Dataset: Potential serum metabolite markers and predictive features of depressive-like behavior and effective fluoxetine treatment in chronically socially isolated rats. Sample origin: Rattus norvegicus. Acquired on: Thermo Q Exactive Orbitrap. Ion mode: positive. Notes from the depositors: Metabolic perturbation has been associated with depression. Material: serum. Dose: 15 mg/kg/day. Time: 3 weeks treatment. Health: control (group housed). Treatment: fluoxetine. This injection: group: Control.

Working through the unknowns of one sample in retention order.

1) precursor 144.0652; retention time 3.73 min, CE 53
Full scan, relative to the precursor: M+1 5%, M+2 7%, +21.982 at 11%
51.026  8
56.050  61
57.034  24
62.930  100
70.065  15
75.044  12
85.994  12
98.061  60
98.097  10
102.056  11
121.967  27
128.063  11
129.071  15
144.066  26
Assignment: Ion formula probably C6H10NO3+. (p = 0.80).
Candidates for C6H9NO3 [M+H]+, with the chance of each: 2,5-dimethyl-4,5-dihydro-1,3-oxazole-4-carboxylic acid, CC1=NC(C(=O)O)C(C)O1: 0.18 | CC1=NC(C(=O)O)CCO1 (in silico): 0.07 | O=C1CCCC(C(=O)O)N1: 0.04 | none of these: 0.71

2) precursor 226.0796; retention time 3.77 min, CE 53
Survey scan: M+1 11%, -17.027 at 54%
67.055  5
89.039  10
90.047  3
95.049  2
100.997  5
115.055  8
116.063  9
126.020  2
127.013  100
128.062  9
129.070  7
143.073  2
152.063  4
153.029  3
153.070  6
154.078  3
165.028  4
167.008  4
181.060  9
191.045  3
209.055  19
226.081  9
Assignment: Ion formula probably C12H15ClNO+. The selected precursor is its M+2 isotope peak.

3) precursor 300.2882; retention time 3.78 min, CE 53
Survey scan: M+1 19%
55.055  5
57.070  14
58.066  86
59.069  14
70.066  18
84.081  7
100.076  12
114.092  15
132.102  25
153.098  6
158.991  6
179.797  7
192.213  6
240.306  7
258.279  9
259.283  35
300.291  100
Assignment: Ion formula probably C18H38NO2+. (p = 0.51)

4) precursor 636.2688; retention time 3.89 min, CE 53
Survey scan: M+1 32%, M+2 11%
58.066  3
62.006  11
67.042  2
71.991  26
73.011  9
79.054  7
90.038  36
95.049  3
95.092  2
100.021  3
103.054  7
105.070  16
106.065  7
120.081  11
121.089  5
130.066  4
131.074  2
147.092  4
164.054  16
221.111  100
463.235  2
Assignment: No annotation.

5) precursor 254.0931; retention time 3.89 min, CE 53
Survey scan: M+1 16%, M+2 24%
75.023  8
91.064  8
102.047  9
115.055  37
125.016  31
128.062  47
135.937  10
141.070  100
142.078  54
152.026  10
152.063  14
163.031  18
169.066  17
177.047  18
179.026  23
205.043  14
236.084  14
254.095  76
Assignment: C13H17ClNO2+; most likely C13H16ClNO2 as [M+H]+. No structure assigned. (p = 0.80).
Candidates for C13H16ClNO2 [M+H]+, with the chance of each: Cyclohexanone, 2-(2-chlorophenyl)-6-hydroxy-2-(methylamino), CNC1(c2ccccc2Cl)CCCC(O)C1=O: 0.17 | CNC1(c2ccccc2Cl)CCC(O)CC1=O: 0.11 | 4-Hydroxyketamine, CNC1(c2ccccc2Cl)CC(O)CCC1=O: 0.10 | none of these: 0.62

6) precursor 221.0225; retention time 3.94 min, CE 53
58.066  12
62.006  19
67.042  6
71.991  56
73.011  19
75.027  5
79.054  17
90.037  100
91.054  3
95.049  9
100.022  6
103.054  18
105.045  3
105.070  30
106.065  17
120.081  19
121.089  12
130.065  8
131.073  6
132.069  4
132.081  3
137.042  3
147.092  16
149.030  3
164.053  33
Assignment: Unknown. The spectrum may be mixed.

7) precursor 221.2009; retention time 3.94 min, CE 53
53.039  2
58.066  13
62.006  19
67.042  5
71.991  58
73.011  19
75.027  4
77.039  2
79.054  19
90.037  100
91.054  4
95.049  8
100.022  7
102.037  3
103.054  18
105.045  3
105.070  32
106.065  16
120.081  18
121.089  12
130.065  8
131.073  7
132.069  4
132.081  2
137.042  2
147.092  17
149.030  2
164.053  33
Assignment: Unassigned. The spectrum may be mixed.

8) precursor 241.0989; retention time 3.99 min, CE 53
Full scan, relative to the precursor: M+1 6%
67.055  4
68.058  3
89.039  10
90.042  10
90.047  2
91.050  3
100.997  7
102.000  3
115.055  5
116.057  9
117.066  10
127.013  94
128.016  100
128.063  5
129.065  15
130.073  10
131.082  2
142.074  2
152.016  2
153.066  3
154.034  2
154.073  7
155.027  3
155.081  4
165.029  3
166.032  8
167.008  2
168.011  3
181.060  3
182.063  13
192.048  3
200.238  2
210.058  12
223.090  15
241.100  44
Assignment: Ion formula probably C11H15N2O4+. The selected precursor is its M+2 isotope peak.
